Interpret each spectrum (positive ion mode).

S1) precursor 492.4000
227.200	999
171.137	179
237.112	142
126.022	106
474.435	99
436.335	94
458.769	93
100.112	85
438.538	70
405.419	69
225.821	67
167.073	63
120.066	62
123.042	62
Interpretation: Fragments with one fitting formula: 120.066 C4H10NO3+, 100.112 C6H14N+. Tentative formulas, best first: C30H54NO4+, score 0.13. Retention 2049 s.

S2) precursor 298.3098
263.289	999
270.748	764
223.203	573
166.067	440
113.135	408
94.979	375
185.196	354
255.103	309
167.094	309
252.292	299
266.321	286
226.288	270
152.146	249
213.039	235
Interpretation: Ion formula C19H40NO+; adduct and structure open. Some main peaks are unassigned, so the spectrum may be mixed. Retention 2056 s.

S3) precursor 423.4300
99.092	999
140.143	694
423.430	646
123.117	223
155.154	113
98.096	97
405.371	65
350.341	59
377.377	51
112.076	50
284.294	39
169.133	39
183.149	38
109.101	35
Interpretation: [M+H]+ of C27H54N2O; a weak lead is N-(2,2,6,6-tetramethylpiperidin-4-yl)octadecanamide, CCCCCCCCCCCCCCCCCC(=O)NC1CC(C)(C)NC(C)(C)C1 or something close to it. (p = 0.65). Retention 2071 s.
Peaks: 98.096 = C6H12N+; 99.092 = C5H11N2+; 112.076 = C6H10NO+; 123.117 = C9H15+; 140.143 = C9H18N+; 155.154 = C9H19N2+; 350.341 = C23H44NO+; 377.377 = C26H49O+; 423.430 = C27H55N2O+ precursor
Chance of each structure for C27H54N2O [M+H]+: N-(2,2,6,6-tetramethylpiperidin-4-yl)octadecanamide, CCCCCCCCCCCCCCCCCC(=O)NC1CC(C)(C)NC(C)(C)C1, p=65%; none of these, p=35%

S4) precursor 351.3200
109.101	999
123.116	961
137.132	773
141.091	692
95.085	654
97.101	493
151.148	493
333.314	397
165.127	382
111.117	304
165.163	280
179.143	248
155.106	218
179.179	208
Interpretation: Fragments with one fitting formula: 151.148 C11H19+, 137.132 C10H17+, 123.116 C9H15+, 111.117 C8H15+, 109.101 C8H13+, 97.101 C7H13+, 95.085 C7H11+. Retention 2072 s.

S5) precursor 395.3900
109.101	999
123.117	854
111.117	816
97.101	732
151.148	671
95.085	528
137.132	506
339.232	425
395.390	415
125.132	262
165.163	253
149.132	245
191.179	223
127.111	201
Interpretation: Likely formula C26H50O2 ([M+H]+, ion C26H51O2+). (p = 0.81). Retention 2079 s.
Peaks: 95.085 = C7H11+; 97.101 = C7H13+; 109.101 = C8H13+; 111.117 = C8H15+; 123.117 = C9H15+; 125.132 = C9H17+; 127.111 = C8H15O+; 137.132 = C10H17+; 149.132 = C11H17+; 151.148 = C11H19+; 165.163 = C12H21+; 191.179 = C14H23+; 395.390 = C26H51O2+ precursor

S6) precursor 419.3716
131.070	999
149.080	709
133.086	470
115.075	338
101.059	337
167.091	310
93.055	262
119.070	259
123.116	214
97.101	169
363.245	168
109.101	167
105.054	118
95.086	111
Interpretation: Likely formula C24H50O5 ([M+H]+, ion C24H51O5+). Likely class: Glycerolipids. (p = 0.90). Retention 2082 s.
Peaks: 93.055 = C3H9O3+; 95.086 = C7H11+; 97.101 = C7H13+; 101.059 = C5H9O2+; 105.054 = C4H9O3+; 109.101 = C8H13+; 115.075 = C6H11O2+; 119.070 = C5H11O3+; 123.116 = C9H15+; 131.070 = C6H11O3+; 149.080 = C6H13O4+; 167.091 = C6H15O5+
Chance of each structure for C24H50O5 [M+H]+: CC(C)CCCCCCCCCCCCCCCOCC(O)COCC(O)CO, p=17%; CCCCCCC(C)CCCCCCCCCCOCC(O)COCC(O)CO, p=10%; 3-(2-hydroxy-3-octadecoxypropoxy)propane-1,2-diol, CCCCCCCCCCCCCCCCCCOCC(O)COCC(O)CO, p=8%; none of these, p=65%

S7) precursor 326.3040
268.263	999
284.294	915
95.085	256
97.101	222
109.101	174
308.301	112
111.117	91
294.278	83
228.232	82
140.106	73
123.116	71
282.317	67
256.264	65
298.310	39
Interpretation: Likely formula C20H39NO2 ([M+H]+, ion C20H40NO2+). (p = 0.79). Retention 2092 s.
Peaks: 95.085 = C7H11+; 97.101 = C7H13+; 109.101 = C8H13+; 111.117 = C8H15+; 123.116 = C9H15+; 140.106 = C8H14NO+; 228.232 = C14H30NO+; 256.264 = C16H34NO+; 268.263 = C17H34NO+; 284.294 = C18H38NO+; 294.278 = C19H36NO+

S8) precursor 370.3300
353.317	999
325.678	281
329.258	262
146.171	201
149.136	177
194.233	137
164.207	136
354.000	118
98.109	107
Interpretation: Ion formula C22H44NO3+; adduct and structure open. This scan alone may not settle the call. Some main peaks are unassigned, so the spectrum may be mixed. Retention 2096 s.

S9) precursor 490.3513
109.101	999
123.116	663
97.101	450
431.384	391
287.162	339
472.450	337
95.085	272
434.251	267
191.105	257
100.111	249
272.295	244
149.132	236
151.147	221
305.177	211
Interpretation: Tentative composition C29H48NO5+. (p = 0.73). Retention 2096 s.
Peaks: 95.085 = C7H11+; 97.101 = C7H13+; 100.111 = C6H14N+; 109.101 = C8H13+; 123.116 = C9H15+; 149.132 = C11H17+; 151.147 = C11H19+; 272.295 = C17H38NO+; 287.162 = C18H23O3+

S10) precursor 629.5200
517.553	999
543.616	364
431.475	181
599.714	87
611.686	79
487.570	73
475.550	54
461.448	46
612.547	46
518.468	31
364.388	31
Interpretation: Likely inorganic or metal-containing ion. (p = 0.80). Retention 2102 s.

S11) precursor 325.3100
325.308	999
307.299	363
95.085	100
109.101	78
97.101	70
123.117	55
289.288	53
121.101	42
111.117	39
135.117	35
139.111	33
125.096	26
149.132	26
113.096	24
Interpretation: Likely formula C21H40O2 ([M+H]+, ion C21H41O2+). Likely class: Fatty Acyls. (p = 0.94). Retention 2103 s.
Peaks: 95.085 = C7H11+; 97.101 = C7H13+; 109.101 = C8H13+; 111.117 = C8H15+; 113.096 = C7H13O+; 121.101 = C9H13+; 123.117 = C9H15+; 125.096 = C8H13O+; 135.117 = C10H15+; 139.111 = C9H15O+; 149.132 = C11H17+; 289.288 = C21H37+; 307.299 = C21H39O+; 325.308 = C21H41O2+ precursor

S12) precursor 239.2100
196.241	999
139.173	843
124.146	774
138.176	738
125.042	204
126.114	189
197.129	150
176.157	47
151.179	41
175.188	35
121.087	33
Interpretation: Ion formula C14H27N2O+; adduct and structure open. This scan alone may not settle the call. Some main peaks are unassigned, so the spectrum may be mixed. Retention 2105 s.

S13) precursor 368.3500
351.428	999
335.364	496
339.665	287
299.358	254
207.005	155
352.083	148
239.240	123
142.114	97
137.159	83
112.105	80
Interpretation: Tentative composition C23H46NO2+. This scan alone may not settle the call. Some main peaks are unassigned, so the spectrum may be mixed. Retention 2106 s.

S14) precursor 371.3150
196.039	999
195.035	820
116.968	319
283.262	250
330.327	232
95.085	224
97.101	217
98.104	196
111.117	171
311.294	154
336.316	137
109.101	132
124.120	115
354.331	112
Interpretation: Precursor loses C2H4O2 to 311.294. Fragments with one fitting formula: 111.117 C8H15+, 109.101 C8H13+, 97.101 C7H13+, 95.085 C7H11+. Retention 2106 s.

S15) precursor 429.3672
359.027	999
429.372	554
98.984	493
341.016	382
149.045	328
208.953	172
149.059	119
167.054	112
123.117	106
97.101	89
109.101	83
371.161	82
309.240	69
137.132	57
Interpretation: Likely siloxane background ion. (p = 0.95). Retention 2107 s.

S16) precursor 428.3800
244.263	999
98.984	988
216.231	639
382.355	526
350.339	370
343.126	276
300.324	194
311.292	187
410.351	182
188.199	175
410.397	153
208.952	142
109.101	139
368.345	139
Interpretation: Fragments with one fitting formula: 109.101 C8H13+. Retention 2108 s.

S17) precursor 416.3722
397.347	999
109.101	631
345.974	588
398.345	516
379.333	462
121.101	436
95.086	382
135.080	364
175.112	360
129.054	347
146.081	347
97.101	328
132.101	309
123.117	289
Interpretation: Tentative composition C24H50NO4+. This scan alone may not settle the call. Retention 2109 s.

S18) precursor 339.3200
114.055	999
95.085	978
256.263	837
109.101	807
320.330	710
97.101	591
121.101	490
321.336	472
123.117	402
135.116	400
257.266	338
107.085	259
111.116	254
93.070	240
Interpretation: Fragments with one fitting formula: 135.116 C10H15+, 123.117 C9H15+, 121.101 C9H13+, 114.055 C5H8NO2+, 111.116 C8H15+, 109.101 C8H13+, 107.085 C8H11+, 97.101 C7H13+, 95.085 C7H11+, 93.070 C7H9+. Retention 2115 s.

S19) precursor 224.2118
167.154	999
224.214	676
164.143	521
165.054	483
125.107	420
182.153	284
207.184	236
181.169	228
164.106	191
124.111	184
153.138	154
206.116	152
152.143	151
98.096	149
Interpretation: Likely formula C13H25N3 ([M+H]+, ion C13H26N3+). (p = 0.84). Retention 2120 s.
Peaks: 98.096 = C6H12N+; 124.111 = C8H14N+; 125.107 = C7H13N2+; 152.143 = C10H18N+; 153.138 = C9H17N2+; 164.143 = C11H18N+; 167.154 = C10H19N2+; 181.169 = C11H21N2+; 207.184 = C13H23N2+; 224.214 = C13H26N3+ precursor
Chance of each structure for C13H25N3 [M+H]+: CC(C)C1N2CC3(C)CN1CC(C)(C2)C3N, p=11%; none of these, p=89%

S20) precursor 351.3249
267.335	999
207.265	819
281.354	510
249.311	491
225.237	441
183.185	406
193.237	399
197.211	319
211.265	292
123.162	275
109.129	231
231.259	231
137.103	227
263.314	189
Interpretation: Ion formula C23H43O2+; adduct and structure open. This scan alone may not settle the call. Some main peaks are unassigned, so the spectrum may be mixed. Retention 2133 s.

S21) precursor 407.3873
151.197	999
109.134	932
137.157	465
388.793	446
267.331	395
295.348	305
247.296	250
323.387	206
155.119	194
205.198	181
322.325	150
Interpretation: Ion formula C27H51O2+; adduct and structure open. This scan alone may not settle the call. Some main peaks are unassigned, so the spectrum may be mixed. Retention 2139 s.

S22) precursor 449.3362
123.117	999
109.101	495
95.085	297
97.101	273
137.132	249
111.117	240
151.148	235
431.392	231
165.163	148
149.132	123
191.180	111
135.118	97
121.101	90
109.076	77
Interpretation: Tentative formulas, best first: C26H45N2O4+, score 0.63. The first would be C26H44N2O4 as [M+H]+. If C26H45N2O4+: main product ions: 191.180 C14H23+, 165.163 C12H21+, 151.148 C11H19+, 149.132 C11H17+, 137.132 C10H17+, 123.117 C9H15+, 121.101 C9H13+, 111.117 C8H15+, 109.101 C8H13+, 109.076 C6H9N2+, 97.101 C7H13+, 95.085 C7H11+. Retention 2155 s.

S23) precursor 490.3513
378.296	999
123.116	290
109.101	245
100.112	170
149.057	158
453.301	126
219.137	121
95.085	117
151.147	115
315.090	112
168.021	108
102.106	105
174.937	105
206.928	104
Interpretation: Tentative composition C29H48NO5+. Retention 2156 s.

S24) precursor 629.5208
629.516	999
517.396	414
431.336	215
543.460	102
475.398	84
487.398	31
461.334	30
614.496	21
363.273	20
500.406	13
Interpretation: Likely inorganic or metal-containing ion. This scan alone may not settle the call. (p = 0.78). Retention 2162 s.

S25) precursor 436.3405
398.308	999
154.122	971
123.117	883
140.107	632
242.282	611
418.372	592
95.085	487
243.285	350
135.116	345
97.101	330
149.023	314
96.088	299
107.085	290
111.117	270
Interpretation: Tentative composition C26H46NO4+. (p = 0.87). Retention 2163 s.
Peaks: 95.085 = C7H11+; 97.101 = C7H13+; 107.085 = C8H11+; 111.117 = C8H15+; 123.117 = C9H15+; 135.116 = C10H15+; 140.107 = C8H14NO+; 149.023 = C8H5O3+; 154.122 = C9H16NO+; 242.282 = C16H36N+

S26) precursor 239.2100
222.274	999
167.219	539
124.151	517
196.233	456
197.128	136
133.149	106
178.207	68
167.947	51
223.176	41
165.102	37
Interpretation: Ion formula C14H27N2O+; adduct and structure open. This scan alone may not settle the call. Some main peaks are unassigned, so the spectrum may be mixed. Retention 2167 s.

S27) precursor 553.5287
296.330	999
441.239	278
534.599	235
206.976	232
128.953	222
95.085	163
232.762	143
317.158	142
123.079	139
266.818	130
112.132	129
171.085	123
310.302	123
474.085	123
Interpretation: Fragments with one fitting formula: 95.085 C7H11+. Retention 2168 s.

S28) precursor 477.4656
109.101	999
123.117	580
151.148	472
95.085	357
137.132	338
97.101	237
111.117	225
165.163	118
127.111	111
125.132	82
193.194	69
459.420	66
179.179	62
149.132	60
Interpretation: Tentative composition C32H61O2+. (p = 0.59). Retention 2170 s.
Peaks: 95.085 = C7H11+; 97.101 = C7H13+; 109.101 = C8H13+; 111.117 = C8H15+; 123.117 = C9H15+; 125.132 = C9H17+; 127.111 = C8H15O+; 137.132 = C10H17+; 149.132 = C11H17+; 151.148 = C11H19+; 165.163 = C12H21+; 179.179 = C13H23+; 193.194 = C14H25+

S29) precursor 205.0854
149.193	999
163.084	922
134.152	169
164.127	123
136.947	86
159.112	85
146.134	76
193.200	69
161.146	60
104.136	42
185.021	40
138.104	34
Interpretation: Ion formula C12H13O3+; adduct and structure open. This scan alone may not settle the call. Some main peaks are unassigned, so the spectrum may be mixed. Retention 2177 s.

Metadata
Source: Homo sapiens
MS platform: LTQ Orbitrap Velos
Run details: method: lipidomics LC-MS/MS positive mode, HSS T3 column, LTQ Orbitrap Velos; material: primary human airway epithelial cells; time: 12 h; treatment: icMERS-CoV infection
Dataset: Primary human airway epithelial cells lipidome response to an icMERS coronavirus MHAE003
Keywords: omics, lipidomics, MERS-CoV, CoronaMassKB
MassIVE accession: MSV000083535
